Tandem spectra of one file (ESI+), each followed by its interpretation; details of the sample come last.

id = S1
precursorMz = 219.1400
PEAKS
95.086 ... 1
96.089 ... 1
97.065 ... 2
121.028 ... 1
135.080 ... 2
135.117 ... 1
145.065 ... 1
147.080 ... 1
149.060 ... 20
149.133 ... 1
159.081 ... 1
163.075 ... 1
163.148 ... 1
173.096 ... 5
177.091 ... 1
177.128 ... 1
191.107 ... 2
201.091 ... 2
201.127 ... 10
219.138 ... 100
Ion C14H19O2+, likely [M+H]+ of C14H18O2; structure open. Eluted at 730 s.
Peaks:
m/z 95.086 C7H11+
m/z 97.065 C6H9O+
m/z 121.028 C7H5O2+
m/z 135.080 C9H11O+
m/z 135.117 C10H15+
m/z 145.065 C10H9O+
m/z 147.080 C10H11O+
m/z 149.060 C9H9O2+
m/z 149.133 C11H17+
m/z 159.081 C11H11O+
m/z 163.075 C10H11O2+
m/z 163.148 C12H19+
m/z 173.096 C12H13O+
m/z 177.091 C11H13O2+
m/z 177.128 C12H17O+
m/z 191.107 C12H15O2+
m/z 201.127 C14H17O+
m/z 219.138 C14H19O2+ (precursor)

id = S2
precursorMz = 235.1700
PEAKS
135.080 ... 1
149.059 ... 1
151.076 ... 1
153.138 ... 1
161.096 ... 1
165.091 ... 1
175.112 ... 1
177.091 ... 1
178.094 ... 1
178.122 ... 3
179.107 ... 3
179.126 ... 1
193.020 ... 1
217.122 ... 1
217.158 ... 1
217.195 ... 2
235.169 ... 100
Ion C15H23O2+, likely [M+H]+ of C15H22O2; structure open. Eluted at 774 s.
Peaks:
m/z 135.080 C9H11O+
m/z 149.059 C9H9O2+
m/z 151.076 C9H11O2+
m/z 161.096 C11H13O+
m/z 165.091 C10H13O2+
m/z 175.112 C12H15O+
m/z 177.091 C11H13O2+
m/z 179.107 C11H15O2+
m/z 217.158 C15H21O+
m/z 235.169 C15H23O2+ (precursor)

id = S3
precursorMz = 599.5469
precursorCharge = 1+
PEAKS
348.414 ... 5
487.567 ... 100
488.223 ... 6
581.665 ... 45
Tentative composition C35H67N8+. This scan alone may not settle the call. Much of the strong signal is not assigned to this ion. Eluted at 730 s.

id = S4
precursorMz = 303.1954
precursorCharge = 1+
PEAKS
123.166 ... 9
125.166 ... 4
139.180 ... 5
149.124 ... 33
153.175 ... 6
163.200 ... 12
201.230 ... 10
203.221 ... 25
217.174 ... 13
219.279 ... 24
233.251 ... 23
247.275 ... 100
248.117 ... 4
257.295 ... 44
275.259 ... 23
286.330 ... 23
Ion formula C19H27O3+; adduct and structure open. This scan alone may not settle the call. Much of the strong signal is not assigned to this ion. Eluted at 739 s.

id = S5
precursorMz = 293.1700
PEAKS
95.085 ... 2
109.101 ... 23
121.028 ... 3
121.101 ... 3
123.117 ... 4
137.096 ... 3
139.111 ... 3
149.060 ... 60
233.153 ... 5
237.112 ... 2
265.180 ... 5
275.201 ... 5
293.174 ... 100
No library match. No confident formula. By mass alone: 123.117 C9H15+, 121.101 C9H13+, 109.101 C8H13+. Eluted at 770 s.

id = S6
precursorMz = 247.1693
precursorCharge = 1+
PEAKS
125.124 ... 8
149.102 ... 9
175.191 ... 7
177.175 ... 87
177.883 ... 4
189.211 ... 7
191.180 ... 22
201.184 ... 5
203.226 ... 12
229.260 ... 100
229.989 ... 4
Ion formula C16H23O2+; adduct and structure open. This scan alone may not settle the call. Much of the strong signal is not assigned to this ion. Eluted at 766 s.

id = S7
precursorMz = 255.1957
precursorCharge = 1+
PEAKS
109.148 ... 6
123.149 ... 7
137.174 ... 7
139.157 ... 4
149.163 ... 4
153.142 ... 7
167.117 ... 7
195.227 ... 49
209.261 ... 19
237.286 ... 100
Ion formula C15H27O3+; adduct and structure open. This scan alone may not settle the call. Much of the strong signal is not assigned to this ion. Eluted at 738 s.

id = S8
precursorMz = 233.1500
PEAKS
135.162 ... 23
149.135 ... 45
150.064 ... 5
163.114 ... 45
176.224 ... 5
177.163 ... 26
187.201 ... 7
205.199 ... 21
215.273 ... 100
Ion formula C13H22NaO2+; adduct and structure open. Another ion of the same compound would help confirm this. Much of the strong signal is not assigned to this ion. Eluted at 750 s.

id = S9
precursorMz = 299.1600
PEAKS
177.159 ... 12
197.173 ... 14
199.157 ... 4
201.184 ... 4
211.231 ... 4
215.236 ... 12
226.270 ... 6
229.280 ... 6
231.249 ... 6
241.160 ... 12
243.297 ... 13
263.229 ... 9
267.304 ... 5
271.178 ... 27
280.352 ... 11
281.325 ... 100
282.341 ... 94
Tentative composition C17H24NaO3+. Another ion of the same compound would help confirm this. Much of the strong signal is not assigned to this ion. Eluted at 735 s.

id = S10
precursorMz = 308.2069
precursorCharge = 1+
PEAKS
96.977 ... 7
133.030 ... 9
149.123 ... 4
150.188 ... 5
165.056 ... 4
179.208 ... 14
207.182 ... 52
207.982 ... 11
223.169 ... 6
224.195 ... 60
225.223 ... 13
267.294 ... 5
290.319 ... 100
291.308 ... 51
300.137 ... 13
Tentative composition C14H30NO6+. Another ion of the same compound would help confirm this. Much of the strong signal is not assigned to this ion. Eluted at 745 s.

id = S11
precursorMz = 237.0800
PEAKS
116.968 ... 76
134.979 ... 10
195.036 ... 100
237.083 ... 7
Probably not a sample metabolite as such: calcium adduct ion, CaC8H21O3S+. Eluted at 762 s.

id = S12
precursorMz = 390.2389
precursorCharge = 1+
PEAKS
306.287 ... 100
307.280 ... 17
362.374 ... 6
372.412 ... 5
Tentative composition C21H32N3O4+. This scan alone may not settle the call. Much of the strong signal is not assigned to this ion. Eluted at 751 s.

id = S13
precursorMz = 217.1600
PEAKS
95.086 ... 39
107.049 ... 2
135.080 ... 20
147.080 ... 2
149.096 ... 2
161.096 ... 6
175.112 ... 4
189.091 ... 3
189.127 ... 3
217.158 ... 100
Ion C15H21O+, likely [M+H]+ of C15H20O; structure open. Eluted at 737 s.
Peaks:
m/z 95.086 C7H11+
m/z 107.049 C7H7O+
m/z 135.080 C9H11O+
m/z 147.080 C10H11O+
m/z 149.096 C10H13O+
m/z 161.096 C11H13O+
m/z 175.112 C12H15O+
m/z 189.127 C13H17O+
m/z 217.158 C15H21O+ (precursor)

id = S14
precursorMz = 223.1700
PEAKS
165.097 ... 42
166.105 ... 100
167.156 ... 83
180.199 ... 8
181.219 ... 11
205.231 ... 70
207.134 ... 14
Ion formula C14H23O2+; adduct and structure open. This scan alone may not settle the call. Much of the strong signal is not assigned to this ion. Eluted at 735 s.

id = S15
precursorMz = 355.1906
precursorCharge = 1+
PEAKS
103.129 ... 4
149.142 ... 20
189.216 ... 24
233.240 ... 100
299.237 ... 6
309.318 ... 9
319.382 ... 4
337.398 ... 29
Ion formula C22H27O4+; adduct and structure open. This scan alone may not settle the call. Much of the strong signal is not assigned to this ion. Eluted at 768 s.

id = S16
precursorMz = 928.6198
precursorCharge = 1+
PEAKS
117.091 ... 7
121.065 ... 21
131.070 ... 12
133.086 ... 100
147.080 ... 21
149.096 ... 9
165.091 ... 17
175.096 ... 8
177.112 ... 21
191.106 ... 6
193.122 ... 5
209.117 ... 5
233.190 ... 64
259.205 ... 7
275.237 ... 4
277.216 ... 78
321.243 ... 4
[M+NH4]+ of C46H86O17; a weak lead is CCCCCCCCc1ccc(OCCOCCOCCOCCOCCOCCOCCOCCOCCOCCOCCOCCOCCOCCOCCOCCO)cc1 or something close to it. Eluted at 769 s.
Candidates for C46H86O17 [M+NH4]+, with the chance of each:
CC(C)(C)CC(C)(C)c1ccc(OCCOCCOCCOCCOCCOCCOCCOCCOCCOCCOCCOCCOCCOCCOCCOCCO)cc1 (0.27)
CCCCCCCCc1ccc(OCCOCCOCCOCCOCCOCCOCCOCCOCCOCCOCCOCCOCCOCCOCCOCCO)cc1 (0.13)
not listed (0.60)
Peaks:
m/z 117.091 C6H13O2+
m/z 121.065 C8H9O+
m/z 131.070 C6H11O3+
m/z 133.086 C6H13O3+
m/z 147.080 C10H11O+
m/z 149.096 C10H13O+
m/z 165.091 C10H13O2+
m/z 175.096 C8H15O4+
m/z 177.112 C8H17O4+
m/z 191.106 C12H15O2+
m/z 193.122 C12H17O2+
m/z 209.117 C12H17O3+
m/z 233.190 C16H25O+
m/z 259.205 C18H27O+
m/z 275.237 C19H31O+
m/z 277.216 C18H29O2+
m/z 321.243 C20H33O3+

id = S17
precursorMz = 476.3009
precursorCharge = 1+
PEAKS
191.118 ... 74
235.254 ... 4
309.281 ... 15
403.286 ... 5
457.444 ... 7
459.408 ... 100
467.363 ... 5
Tentative composition C27H42NO6+. This scan alone may not settle the call. Much of the strong signal is not assigned to this ion. Eluted at 774 s.

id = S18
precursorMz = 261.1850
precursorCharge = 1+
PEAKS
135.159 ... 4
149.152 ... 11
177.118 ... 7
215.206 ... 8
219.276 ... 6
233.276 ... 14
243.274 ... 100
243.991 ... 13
Ion formula C17H25O2+; adduct and structure open. This scan alone may not settle the call. Much of the strong signal is not assigned to this ion. Eluted at 772 s.

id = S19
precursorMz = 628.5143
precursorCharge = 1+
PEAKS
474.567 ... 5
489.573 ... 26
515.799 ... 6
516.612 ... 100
Likely inorganic or metal-containing ion. This scan alone may not settle the call. Eluted at 752 s.

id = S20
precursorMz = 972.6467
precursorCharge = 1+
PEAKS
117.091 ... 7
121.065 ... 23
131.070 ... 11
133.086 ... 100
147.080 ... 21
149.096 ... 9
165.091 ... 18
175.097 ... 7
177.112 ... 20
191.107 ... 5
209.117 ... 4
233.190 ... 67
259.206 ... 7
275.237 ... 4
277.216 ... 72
Ion C48H94NO18+, likely [M+NH4]+ of C48H90O18; structure open. Eluted at 764 s.
Candidates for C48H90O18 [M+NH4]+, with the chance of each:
CC(C)(C)CC(C)(C)c1ccc(OCCOCCOCCOCCOCCOCCOCCOCCOCCOCCOCCOCCOCCOCCOCCOCCOCCO)cc1 (0.20)
CCCCCCCCc1ccc(OCCOCCOCCOCCOCCOCCOCCOCCOCCOCCOCCOCCOCCOCCOCCOCCOCCO)cc1 (0.18)
not listed (0.62)
Peaks:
m/z 117.091 C6H13O2+
m/z 121.065 C8H9O+
m/z 131.070 C6H11O3+
m/z 133.086 C6H13O3+
m/z 147.080 C10H11O+
m/z 149.096 C10H13O+
m/z 165.091 C10H13O2+
m/z 175.097 C8H15O4+
m/z 177.112 C8H17O4+
m/z 191.107 C12H15O2+
m/z 209.117 C12H17O3+
m/z 233.190 C16H25O+
m/z 259.206 C18H27O+
m/z 275.237 C19H31O+
m/z 277.216 C18H29O2+

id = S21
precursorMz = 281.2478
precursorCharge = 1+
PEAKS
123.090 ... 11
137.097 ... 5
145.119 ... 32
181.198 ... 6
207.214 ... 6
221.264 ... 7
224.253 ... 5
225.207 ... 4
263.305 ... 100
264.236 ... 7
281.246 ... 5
Ion formula C18H33O2+; adduct and structure open. This scan alone may not settle the call. Much of the strong signal is not assigned to this ion. Eluted at 744 s.

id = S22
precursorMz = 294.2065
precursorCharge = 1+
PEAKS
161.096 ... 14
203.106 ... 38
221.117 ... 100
Ion C17H28NO3+, likely [M+NH4]+ of C17H24O3; structure open. Eluted at 740 s.
Peaks:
m/z 161.096 C11H13O+
m/z 221.117 C13H17O3+

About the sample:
Sample origin: Homo sapiens
MS platform: LTQ Orbitrap Velos
Preparation in this study: MPLEx chloroform/methanol extraction of cell monolayers; lipid (organic) phase analysed by LC-MS/MS on an LTQ Orbitrap Velos, positive mode, HSS T3 column.
Treatment: mock infection
Material: primary human airway epithelial cells
Method: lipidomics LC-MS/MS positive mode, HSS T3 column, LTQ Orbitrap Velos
Time: 24 h
Data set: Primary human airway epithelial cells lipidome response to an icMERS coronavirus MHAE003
